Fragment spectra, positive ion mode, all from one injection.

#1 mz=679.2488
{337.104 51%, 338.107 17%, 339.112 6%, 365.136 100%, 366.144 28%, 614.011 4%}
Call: Candidate ion formulas, none certain: C40H39O10+ (score 0.08, explains 79%). Eluted at 6.5 min.

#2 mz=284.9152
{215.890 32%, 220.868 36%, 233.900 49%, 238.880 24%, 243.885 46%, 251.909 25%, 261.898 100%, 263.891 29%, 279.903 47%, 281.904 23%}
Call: Reads as inorganic or metal-containing ion. A better scan would help confirm this. Eluted at 6.6 min.

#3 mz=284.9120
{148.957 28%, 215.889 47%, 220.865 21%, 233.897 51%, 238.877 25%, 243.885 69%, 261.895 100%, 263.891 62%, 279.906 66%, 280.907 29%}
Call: Reads as inorganic or metal-containing ion. A better scan would help confirm this. Eluted at 6.7 min.

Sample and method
Source: Homo sapiens
Mass spectrometer: maXis
Clinical group: healthy
Material: feces
Data set: DrugMetabolism
Keywords: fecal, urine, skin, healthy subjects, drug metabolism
